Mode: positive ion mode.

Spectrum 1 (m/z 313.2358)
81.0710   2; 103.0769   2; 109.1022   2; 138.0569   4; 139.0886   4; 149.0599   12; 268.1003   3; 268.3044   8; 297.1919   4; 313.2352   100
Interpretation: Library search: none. Formula: undetermined. Low-mass fragments fit 109.1022 C8H13+, 103.0769 C5H11O2+, 81.0710 C6H9+. It comes off at 6.1 min.

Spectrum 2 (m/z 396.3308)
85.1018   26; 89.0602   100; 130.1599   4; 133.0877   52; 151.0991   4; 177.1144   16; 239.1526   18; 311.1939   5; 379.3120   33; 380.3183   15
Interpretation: Tentatively 2-[2-[2-[2-(2-decoxyethoxy)ethoxy]ethoxy]ethoxy]ethanol, CCCCCCCCCCOCCOCCOCCOCCOCCO or a related isomer (C20H42O6, [M+NH4]+). It comes off at 6.1 min.
Peak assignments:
133.0877 C6H13O3+
89.0602 C4H9O2+
85.1018 C6H13+
Candidates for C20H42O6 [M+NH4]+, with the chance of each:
2-[2-[2-[2-(2-decoxyethoxy)ethoxy]ethoxy]ethoxy]ethanol, CCCCCCCCCCOCCOCCOCCOCCOCCO, p=0.55
CCCCC(C)CCCCOCCOCCOCCOCCOCCO, p=0.06
CCCCCC(CCC)COCCOCCOCCOCCOCCO, p=0.04
something else, p=0.35

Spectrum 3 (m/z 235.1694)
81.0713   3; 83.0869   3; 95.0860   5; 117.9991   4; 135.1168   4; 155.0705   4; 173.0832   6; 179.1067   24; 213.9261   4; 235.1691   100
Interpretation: Likely formula C15H22O2 ([M+H]+, ion C15H23O2+). It comes off at 6.1 min.
Peak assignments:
235.1691 C15H23O2+ precursor
179.1067 C11H15O2+ (loss of C4H8)
135.1168 C10H15+
95.0860 C7H11+
83.0869 C6H11+
81.0713 C6H9+

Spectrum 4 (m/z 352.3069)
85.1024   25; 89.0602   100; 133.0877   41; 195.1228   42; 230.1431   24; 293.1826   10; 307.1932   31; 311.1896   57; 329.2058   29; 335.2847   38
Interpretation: Tentative composition C18H42NO5+. This ion alone may not settle the call. It comes off at 6.2 min.
Peak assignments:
195.1228 C8H19O5+
85.1024 C6H13+

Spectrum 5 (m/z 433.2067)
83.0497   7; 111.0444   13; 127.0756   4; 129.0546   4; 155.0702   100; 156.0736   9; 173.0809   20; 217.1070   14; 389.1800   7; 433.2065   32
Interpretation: Tentatively 1,4,7,14,17,20-hexaoxacyclohexacosane-8,13,21,26-tetrone, O=C1CCCCC(=O)OCCOCCOC(=O)CCCCC(=O)OCCOCCO1 (C20H32O10, [M+H]+). It comes off at 6.2 min.
Peak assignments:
433.2065 C20H33O10+ precursor
389.1800 C18H29O9+ (loss of C2H4O)
217.1070 C10H17O5+
173.0809 C8H13O4+
155.0702 C8H11O3+
129.0546 C6H9O3+
127.0756 C7H11O2+
111.0444 C6H7O2+
83.0497 C5H7O+
Candidates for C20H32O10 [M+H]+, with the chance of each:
1,4,7,14,17,20-hexaoxacyclohexacosane-8,13,21,26-tetrone, O=C1CCCCC(=O)OCCOCCOC(=O)CCCCC(=O)OCCOCCO1, p=0.67
something else, p=0.33

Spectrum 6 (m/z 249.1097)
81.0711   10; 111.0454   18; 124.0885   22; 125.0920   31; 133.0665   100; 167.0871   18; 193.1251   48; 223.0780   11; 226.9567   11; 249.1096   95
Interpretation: Tentative composition C12H18NaO4+. It comes off at 6.2 min.
Peak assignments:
249.1096 C12H18NaO4+ precursor
133.0665 C9H9O+
111.0454 C6H7O2+
81.0711 C6H9+

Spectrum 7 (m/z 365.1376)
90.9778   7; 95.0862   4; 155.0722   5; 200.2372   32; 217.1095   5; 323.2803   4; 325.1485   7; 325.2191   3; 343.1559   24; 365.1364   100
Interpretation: Composition C20H22NaO5+; not identified further. This ion alone may not settle the call. It comes off at 6.2 min.

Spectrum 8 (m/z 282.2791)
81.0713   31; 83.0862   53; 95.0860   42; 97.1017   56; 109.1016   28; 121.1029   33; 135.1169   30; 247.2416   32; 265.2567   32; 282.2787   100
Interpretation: A weak lead: FA 18:1 amide, C18H35NO, [M+H]+. It comes off at 6.3 min.
Peak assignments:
282.2787 C18H36NO+ precursor
247.2416 C18H31+ (loss of H2O + NH3)
135.1169 C10H15+
121.1029 C9H13+
109.1016 C8H13+
97.1017 C7H13+
95.0860 C7H11+
83.0862 C6H11+
81.0713 C6H9+

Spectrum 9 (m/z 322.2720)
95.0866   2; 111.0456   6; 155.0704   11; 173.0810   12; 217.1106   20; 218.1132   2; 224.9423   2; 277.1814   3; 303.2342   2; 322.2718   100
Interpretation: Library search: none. Formula: undetermined. Low-mass fragments fit 111.0456 C6H7O2+, 95.0866 C7H11+. It comes off at 6.3 min.

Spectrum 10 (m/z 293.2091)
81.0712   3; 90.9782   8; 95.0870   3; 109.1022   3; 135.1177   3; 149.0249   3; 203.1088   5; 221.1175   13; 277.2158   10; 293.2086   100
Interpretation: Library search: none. Formula: undetermined. Low-mass fragments fit 109.1022 C8H13+, 95.0870 C7H11+, 81.0712 C6H9+. It comes off at 6.3 min.

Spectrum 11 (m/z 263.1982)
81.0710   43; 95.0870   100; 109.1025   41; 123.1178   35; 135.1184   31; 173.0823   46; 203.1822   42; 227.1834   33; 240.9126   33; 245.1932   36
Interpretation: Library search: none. Formula: undetermined. Low-mass fragments fit 123.1178 C9H15+, 109.1025 C8H13+, 95.0870 C7H11+, 81.0710 C6H9+. It comes off at 6.3 min.

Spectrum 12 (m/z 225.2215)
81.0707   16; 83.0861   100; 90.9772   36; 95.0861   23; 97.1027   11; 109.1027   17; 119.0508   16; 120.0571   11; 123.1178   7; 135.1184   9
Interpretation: Likely formula C15H28O ([M+H]+, ion C15H29O+). It comes off at 6.3 min.
Peak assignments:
123.1178 C9H15+
109.1027 C8H13+
97.1027 C7H13+
95.0861 C7H11+
83.0861 C6H11+
81.0707 C6H9+
Candidates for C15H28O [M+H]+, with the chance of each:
Cyclopentadecanone, O=C1CCCCCCCCCCCCCC1, p=0.08
Pentadec-8-en-2-one, CCCCCCC=CCCCCCC(C)=O, p=0.03
something else, p=0.89

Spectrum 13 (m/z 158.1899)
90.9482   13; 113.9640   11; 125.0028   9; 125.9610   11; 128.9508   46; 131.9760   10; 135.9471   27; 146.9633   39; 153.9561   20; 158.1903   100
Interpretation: Tentative composition C10H24N+. This spectrum alone may not be enough to confirm it. Some main peaks are unassigned, so the spectrum may be mixed. It comes off at 6.4 min.

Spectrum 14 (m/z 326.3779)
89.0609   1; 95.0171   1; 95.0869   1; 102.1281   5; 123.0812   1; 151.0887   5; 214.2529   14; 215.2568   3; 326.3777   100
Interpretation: Tentative composition C22H48N+. It comes off at 6.4 min.
Peak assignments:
326.3777 C22H48N+ precursor
214.2529 C14H32N+
102.1281 C6H16N+

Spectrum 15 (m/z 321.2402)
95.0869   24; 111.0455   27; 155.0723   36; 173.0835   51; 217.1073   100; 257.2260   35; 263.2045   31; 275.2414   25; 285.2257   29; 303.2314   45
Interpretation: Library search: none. Formula candidates: C15H33N2O5+, score 0.46. Neutral losses: H2O to 303.2314, CH2O2 + H2O to 257.2260. Low-mass fragments fit 111.0455 C6H7O2+, 95.0869 C7H11+. It comes off at 6.4 min.

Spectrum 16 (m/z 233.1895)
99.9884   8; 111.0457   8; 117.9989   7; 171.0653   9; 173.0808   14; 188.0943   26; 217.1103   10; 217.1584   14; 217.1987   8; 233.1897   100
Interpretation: Tentative composition C16H25O+. A better scan would help confirm this. It comes off at 6.4 min.

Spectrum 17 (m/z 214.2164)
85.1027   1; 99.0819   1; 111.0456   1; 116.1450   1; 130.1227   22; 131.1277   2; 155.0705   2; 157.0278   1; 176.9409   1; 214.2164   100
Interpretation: Tentative composition C13H28NO+. A better scan would help confirm this. It comes off at 6.4 min.
Peak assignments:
214.2164 C13H28NO+ precursor
130.1227 C7H16NO+ (loss of C6H12)
116.1450 C7H18N+ (loss of C6H10O)
99.0819 C6H11O+
85.1027 C6H13+

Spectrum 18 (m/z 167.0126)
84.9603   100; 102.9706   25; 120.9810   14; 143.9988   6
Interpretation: Reads as calcium adduct ion (CaC5H7N2O2+). It comes off at 6.4 min.

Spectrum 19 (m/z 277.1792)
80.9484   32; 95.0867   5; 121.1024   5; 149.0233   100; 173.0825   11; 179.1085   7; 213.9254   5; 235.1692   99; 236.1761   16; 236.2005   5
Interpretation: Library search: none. Formula: undetermined. Neutral losses: C2H2O to 235.1692. Low-mass fragments fit 95.0867 C7H11+. It comes off at 6.4 min.

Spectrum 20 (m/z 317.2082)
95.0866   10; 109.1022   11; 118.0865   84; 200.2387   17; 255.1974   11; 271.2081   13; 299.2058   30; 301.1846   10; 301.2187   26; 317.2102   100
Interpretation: Composition C18H30NaO3+; not identified further. This ion alone may not settle the call. Some main peaks are unassigned, so the spectrum may be mixed. It comes off at 6.5 min.

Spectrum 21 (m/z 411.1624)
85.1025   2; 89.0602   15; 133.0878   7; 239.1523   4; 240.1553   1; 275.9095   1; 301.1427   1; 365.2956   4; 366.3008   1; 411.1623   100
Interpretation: Tentatively 1,4,7,14,17-pentaoxacyclotricosane-8,13,18,23-tetrone, O=C1CCCCC(=O)OCCOC(=O)CCCCC(=O)OCCOCCO1 or a related isomer (C18H28O9, [M+Na]+). This ion alone may not settle the call. It comes off at 6.5 min.
Peak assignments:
411.1623 C18H28NaO9+ precursor
301.1427 C16H22NaO4+
89.0602 C4H9O2+
85.1025 C6H13+

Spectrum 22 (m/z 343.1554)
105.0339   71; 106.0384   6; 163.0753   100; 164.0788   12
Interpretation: Tentatively Di(propylene glycol) dibenzoate, CC(COCC(C)OC(=O)c1ccccc1)OC(=O)c1ccccc1 (C20H22O5, [M+H]+). It comes off at 6.5 min.
Peak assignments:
163.0753 C10H11O2+
105.0339 C7H5O+
Candidates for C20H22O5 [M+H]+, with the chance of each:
Di(propylene glycol) dibenzoate, CC(COCC(C)OC(=O)c1ccccc1)OC(=O)c1ccccc1, p=0.61
2-(2-benzoyloxypropoxy)propyl benzoate, CC(COC(=O)c1ccccc1)OCC(C)OC(=O)c1ccccc1, p=0.11
3-(3-benzoyloxypropoxy)propyl benzoate, O=C(OCCCOCCCOC(=O)c1ccccc1)c1ccccc1, p=0.10
2-(1-benzoyloxypropan-2-yloxy)propyl benzoate, CC(COC(=O)c1ccccc1)OC(C)COC(=O)c1ccccc1, p=0.09
something else, p=0.09

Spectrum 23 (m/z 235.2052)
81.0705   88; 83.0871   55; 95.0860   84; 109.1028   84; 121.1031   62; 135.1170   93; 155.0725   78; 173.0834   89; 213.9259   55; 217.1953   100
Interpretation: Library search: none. Formula: undetermined. Neutral losses: H2O to 217.1953. Low-mass fragments fit 135.1170 C10H15+, 95.0860 C7H11+, 83.0871 C6H11+, 81.0705 C6H9+. It comes off at 6.5 min.

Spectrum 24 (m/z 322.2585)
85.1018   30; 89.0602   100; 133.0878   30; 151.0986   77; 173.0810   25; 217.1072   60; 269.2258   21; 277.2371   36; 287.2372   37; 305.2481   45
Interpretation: Likely formula C16H32O5 ([M+NH4]+, ion C16H36NO5+). It comes off at 6.5 min.

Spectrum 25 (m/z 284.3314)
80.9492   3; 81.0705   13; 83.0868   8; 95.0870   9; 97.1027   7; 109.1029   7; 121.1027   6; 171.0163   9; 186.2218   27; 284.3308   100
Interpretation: Tentative composition C19H42N+. A better scan would help confirm this. It comes off at 6.5 min.

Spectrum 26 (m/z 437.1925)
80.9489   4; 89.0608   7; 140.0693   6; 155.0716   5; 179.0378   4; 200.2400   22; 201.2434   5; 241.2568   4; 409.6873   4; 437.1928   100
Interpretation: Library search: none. Formula: undetermined. Low-mass fragments fit 155.0716 C8H11O3+, 89.0608 C4H9O2+. Often a marker: 89.0608 (polyethylene glycol unit); isomers are possible. It comes off at 6.6 min.

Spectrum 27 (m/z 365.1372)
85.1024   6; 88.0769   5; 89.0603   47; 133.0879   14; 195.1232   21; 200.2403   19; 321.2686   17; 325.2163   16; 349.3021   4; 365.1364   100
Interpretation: Composition C20H22NaO5+; not identified further. This ion alone may not settle the call. It comes off at 6.6 min.

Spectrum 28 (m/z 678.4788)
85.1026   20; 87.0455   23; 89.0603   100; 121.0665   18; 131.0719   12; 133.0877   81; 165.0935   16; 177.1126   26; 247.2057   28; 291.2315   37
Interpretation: Tentatively CCCCCCCCCc1ccc(OCCOCCOCCOCCOCCOCCOCCOCCOCCOCCO)cc1 or a related isomer (C35H64O11, [M+NH4]+). It comes off at 6.6 min.
Peak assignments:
291.2315 C19H31O2+
247.2057 C17H27O+
177.1126 C8H17O4+
133.0877 C6H13O3+
131.0719 C6H11O3+
121.0665 C8H9O+
89.0603 C4H9O2+
87.0455 C4H7O2+
85.1026 C6H13+
Candidates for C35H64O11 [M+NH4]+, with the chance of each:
CCCCCCCCCc1ccc(OCCOCCOCCOCCOCCOCCOCCOCCOCCOCCO)cc1, p=0.18
CCCCCCC(C)(C)c1ccc(OCCOCCOCCOCCOCCOCCOCCOCCOCCOCCO)cc1, p=0.14
CC(C)CC(C)CC(C)c1ccc(OCCOCCOCCOCCOCCOCCOCCOCCOCCOCCO)cc1, p=0.06
something else, p=0.62

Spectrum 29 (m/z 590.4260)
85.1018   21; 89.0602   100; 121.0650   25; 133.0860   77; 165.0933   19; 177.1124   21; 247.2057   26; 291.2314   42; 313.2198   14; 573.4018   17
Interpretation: Tentatively CCCCCCCCCc1ccc(OCCOCCOCCOCCOCCOCCOCCOCCO)cc1 or a related isomer (C31H56O9, [M+NH4]+). It comes off at 6.7 min.
Peak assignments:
573.4018 C31H57O9+ (loss of NH3)
313.2198 C21H29O2+
291.2314 C19H31O2+
247.2057 C17H27O+
121.0650 C8H9O+
85.1018 C6H13+
Candidates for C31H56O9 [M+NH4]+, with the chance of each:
CCCCCCCCCc1ccc(OCCOCCOCCOCCOCCOCCOCCOCCO)cc1, p=0.30
CCCCCCC(C)(C)c1ccc(OCCOCCOCCOCCOCCOCCOCCOCCO)cc1, p=0.20
something else, p=0.50

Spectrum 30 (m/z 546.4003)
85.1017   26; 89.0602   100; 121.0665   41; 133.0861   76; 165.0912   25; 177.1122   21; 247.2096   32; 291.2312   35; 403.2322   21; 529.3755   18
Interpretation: Tentatively CCCCCCCCCc1ccc(OCCOCCOCCOCCOCCOCCOCCO)cc1 or a related isomer (C29H52O8, [M+NH4]+). It comes off at 6.7 min.
Peak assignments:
529.3755 C29H53O8+ (loss of NH3)
403.2322 C20H35O8+
291.2312 C19H31O2+
165.0912 C10H13O2+
121.0665 C8H9O+
85.1017 C6H13+
Candidates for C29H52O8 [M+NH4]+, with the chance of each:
CCCCCCCCCc1ccc(OCCOCCOCCOCCOCCOCCOCCO)cc1, p=0.22
CCCCCCC(C)(C)c1ccc(OCCOCCOCCOCCOCCOCCOCCO)cc1, p=0.18
something else, p=0.60

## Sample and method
Species: Homo sapiens
Instrument: Q Exactive
Study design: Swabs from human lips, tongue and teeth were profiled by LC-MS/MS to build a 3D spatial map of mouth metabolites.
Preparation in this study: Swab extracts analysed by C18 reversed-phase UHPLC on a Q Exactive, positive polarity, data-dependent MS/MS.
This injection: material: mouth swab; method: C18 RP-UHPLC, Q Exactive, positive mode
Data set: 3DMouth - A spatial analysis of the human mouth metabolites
Keywords: Human, Swab, Mouth, Teeth
Repository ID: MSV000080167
